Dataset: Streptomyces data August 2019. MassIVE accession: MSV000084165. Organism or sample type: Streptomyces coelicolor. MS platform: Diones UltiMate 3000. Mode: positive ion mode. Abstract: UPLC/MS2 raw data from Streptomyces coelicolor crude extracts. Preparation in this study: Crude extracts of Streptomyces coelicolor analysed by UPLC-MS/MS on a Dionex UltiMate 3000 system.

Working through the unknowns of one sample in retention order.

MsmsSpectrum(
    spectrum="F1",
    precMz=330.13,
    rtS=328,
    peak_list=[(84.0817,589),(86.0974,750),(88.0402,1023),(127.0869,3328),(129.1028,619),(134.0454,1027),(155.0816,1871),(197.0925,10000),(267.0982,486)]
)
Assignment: By mass alone: 88.0402 C3H6NO2+, 86.0974 C5H12N+, 84.0817 C5H10N+.

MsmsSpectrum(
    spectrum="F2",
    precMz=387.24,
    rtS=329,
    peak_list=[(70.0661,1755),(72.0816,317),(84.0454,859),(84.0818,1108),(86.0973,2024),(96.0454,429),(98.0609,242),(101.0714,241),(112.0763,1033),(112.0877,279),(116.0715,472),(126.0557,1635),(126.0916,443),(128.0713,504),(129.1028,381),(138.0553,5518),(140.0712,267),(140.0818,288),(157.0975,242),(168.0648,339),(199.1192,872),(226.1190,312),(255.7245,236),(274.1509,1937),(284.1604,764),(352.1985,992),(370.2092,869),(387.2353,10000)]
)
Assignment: By mass alone: 116.0715 C5H10NO2+, 86.0973 C5H12N+, 84.0818 C5H10N+, 84.0454 C4H6NO+, 72.0816 C4H10N+, 70.0661 C4H8N+. Possible markers: 86.0973 (leucine or isoleucine immonium), 84.0818 (lysine or pipecolate immonium), 84.0454 (glutamate or glutamine fragment).

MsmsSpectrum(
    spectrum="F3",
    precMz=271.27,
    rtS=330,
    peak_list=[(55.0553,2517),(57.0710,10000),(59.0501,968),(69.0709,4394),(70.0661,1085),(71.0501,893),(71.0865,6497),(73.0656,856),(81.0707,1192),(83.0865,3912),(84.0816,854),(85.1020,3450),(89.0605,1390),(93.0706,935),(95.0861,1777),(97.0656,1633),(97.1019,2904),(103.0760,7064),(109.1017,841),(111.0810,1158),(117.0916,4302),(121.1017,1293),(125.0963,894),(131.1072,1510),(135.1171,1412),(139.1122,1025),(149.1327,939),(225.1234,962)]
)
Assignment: By mass alone: 71.0865 C5H11+, 70.0661 C4H8N+, 69.0709 C5H9+, 59.0501 C3H7O+, 57.0710 C4H9+, 55.0553 C4H7+.

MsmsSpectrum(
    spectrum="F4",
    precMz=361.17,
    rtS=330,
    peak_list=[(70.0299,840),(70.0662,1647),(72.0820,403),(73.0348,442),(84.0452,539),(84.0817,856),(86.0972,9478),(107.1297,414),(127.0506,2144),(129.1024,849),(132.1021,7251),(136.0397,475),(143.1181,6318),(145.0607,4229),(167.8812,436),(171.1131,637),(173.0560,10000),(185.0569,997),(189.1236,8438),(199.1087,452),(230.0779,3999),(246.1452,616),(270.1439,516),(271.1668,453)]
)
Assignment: By mass alone: 86.0972 C5H12N+, 84.0817 C5H10N+, 84.0452 C4H6NO+, 70.0662 C4H8N+, 70.0299 C3H4NO+. Possible markers: 86.0972 (leucine or isoleucine immonium), 70.0662 (proline immonium).

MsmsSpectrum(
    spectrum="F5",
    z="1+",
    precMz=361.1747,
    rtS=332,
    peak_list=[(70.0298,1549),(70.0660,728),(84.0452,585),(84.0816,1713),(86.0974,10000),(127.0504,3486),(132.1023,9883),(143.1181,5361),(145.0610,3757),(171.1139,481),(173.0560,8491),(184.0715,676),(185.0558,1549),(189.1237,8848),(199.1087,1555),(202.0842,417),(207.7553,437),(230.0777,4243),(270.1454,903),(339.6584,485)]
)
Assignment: By mass alone: 86.0974 C5H12N+, 84.0816 C5H10N+, 84.0452 C4H6NO+, 70.0660 C4H8N+, 70.0298 C3H4NO+. Possible markers: 84.0816 (lysine or pipecolate immonium).

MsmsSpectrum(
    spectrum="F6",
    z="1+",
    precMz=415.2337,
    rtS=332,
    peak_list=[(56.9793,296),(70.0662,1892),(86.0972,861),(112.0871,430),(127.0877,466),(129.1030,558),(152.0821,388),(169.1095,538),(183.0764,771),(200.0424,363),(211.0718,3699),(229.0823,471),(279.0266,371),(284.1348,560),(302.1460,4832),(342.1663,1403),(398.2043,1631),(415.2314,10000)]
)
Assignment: By mass alone: 86.0972 C5H12N+, 70.0662 C4H8N+. Possible markers: 86.0972 (leucine or isoleucine immonium), 70.0662 (proline immonium).

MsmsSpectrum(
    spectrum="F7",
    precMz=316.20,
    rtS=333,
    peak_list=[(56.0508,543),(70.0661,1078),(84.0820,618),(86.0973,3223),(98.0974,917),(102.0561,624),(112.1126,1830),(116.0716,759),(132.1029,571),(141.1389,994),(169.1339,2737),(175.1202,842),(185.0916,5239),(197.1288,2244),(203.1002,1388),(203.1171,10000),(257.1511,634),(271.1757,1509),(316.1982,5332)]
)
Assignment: By mass alone: 141.1389 C8H17N2+, 116.0716 C5H10NO2+, 112.1126 C7H14N+, 102.0561 C4H8NO2+, 98.0974 C6H12N+, 86.0973 C5H12N+, 84.0820 C5H10N+, 70.0661 C4H8N+. Possible markers: 86.0973 (leucine or isoleucine immonium).

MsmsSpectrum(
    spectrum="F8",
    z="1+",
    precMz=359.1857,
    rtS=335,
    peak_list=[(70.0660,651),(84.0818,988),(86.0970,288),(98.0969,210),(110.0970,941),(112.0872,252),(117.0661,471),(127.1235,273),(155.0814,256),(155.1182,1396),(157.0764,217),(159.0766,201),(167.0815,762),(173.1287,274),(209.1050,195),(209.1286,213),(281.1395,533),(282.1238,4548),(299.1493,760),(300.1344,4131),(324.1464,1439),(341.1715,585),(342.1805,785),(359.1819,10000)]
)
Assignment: By mass alone: 127.1235 C7H15N2+, 86.0970 C5H12N+, 84.0818 C5H10N+, 70.0660 C4H8N+. Possible markers: 84.0818 (lysine or pipecolate immonium).

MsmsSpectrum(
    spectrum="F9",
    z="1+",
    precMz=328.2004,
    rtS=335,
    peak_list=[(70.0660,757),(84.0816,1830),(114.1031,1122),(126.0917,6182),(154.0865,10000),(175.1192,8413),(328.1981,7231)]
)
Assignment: By mass alone: 84.0816 C5H10N+, 70.0660 C4H8N+. Possible markers: 84.0816 (lysine or pipecolate immonium).

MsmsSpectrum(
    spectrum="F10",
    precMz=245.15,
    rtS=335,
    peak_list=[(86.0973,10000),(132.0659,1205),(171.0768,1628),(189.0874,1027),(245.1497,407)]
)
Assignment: By mass alone: 86.0973 C5H12N+. Possible markers: 86.0973 (leucine or isoleucine immonium).

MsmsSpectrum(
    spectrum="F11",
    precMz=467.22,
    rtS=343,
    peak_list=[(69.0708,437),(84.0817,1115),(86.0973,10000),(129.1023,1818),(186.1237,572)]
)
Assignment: By mass alone: 86.0973 C5H12N+, 84.0817 C5H10N+. Possible markers: 86.0973 (leucine or isoleucine immonium).

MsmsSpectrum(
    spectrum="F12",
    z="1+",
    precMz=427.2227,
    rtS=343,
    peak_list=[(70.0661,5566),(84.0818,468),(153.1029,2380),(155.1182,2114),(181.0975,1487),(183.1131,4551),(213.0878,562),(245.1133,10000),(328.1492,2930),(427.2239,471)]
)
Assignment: By mass alone: 70.0661 C4H8N+. Possible markers: 70.0661 (proline immonium).

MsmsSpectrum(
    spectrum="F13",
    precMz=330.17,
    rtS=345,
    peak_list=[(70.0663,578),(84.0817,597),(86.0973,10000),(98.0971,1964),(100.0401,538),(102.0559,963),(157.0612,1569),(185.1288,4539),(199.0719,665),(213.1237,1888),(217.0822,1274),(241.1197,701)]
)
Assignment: By mass alone: 102.0559 C4H8NO2+, 100.0401 C4H6NO2+, 98.0971 C6H12N+, 86.0973 C5H12N+, 84.0817 C5H10N+, 70.0663 C4H8N+. Possible markers: 86.0973 (leucine or isoleucine immonium).

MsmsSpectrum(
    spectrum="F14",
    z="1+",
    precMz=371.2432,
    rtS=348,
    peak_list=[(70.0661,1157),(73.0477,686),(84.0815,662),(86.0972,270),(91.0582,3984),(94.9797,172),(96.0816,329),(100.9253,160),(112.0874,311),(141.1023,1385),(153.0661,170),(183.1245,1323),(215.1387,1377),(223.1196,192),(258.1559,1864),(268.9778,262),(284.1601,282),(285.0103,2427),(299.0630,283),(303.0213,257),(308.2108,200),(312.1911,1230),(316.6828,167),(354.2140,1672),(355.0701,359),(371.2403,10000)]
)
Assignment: By mass alone: 96.0816 C6H10N+, 86.0972 C5H12N+, 84.0815 C5H10N+, 70.0661 C4H8N+. Possible markers: 84.0815 (lysine or pipecolate immonium), 70.0661 (proline immonium).

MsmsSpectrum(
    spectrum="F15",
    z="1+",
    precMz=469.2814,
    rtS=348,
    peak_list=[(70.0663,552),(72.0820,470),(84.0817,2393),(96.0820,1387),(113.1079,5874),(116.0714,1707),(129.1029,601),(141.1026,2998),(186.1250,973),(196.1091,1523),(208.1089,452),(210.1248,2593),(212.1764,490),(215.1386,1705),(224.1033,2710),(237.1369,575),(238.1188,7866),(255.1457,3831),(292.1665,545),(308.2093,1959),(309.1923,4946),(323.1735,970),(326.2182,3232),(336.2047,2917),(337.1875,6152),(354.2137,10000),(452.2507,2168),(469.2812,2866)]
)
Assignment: By mass alone: 116.0714 C5H10NO2+, 113.1079 C6H13N2+, 96.0820 C6H10N+, 84.0817 C5H10N+, 70.0663 C4H8N+. Possible markers: 84.0817 (lysine or pipecolate immonium).

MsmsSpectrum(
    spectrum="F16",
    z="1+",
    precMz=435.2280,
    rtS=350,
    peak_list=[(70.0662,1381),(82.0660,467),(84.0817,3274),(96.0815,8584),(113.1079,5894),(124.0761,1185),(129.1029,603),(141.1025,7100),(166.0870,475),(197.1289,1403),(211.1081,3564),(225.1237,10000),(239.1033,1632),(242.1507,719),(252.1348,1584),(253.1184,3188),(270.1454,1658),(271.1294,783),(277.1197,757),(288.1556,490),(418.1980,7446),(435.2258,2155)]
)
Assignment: By mass alone: 113.1079 C6H13N2+, 96.0815 C6H10N+, 84.0817 C5H10N+, 70.0662 C4H8N+. Possible markers: 84.0817 (lysine or pipecolate immonium).

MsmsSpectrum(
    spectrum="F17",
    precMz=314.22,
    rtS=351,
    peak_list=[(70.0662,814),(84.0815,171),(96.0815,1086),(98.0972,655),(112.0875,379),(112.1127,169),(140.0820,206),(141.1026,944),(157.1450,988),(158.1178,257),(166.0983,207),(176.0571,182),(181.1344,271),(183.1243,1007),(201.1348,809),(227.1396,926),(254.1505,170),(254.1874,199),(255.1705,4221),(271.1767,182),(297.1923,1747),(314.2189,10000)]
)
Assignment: By mass alone: 98.0972 C6H12N+, 96.0815 C6H10N+, 70.0662 C4H8N+. Possible markers: 70.0662 (proline immonium).

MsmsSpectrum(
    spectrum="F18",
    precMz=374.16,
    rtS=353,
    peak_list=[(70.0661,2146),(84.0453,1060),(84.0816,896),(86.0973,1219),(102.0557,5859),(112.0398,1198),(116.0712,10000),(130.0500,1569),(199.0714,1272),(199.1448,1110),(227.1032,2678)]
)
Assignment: By mass alone: 116.0712 C5H10NO2+, 102.0557 C4H8NO2+, 86.0973 C5H12N+, 84.0816 C5H10N+, 84.0453 C4H6NO+, 70.0661 C4H8N+. Possible markers: 70.0661 (proline immonium).

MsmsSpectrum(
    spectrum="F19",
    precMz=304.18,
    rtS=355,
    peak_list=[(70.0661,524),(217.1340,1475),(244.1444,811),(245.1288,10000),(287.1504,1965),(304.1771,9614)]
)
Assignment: By mass alone: 70.0661 C4H8N+.
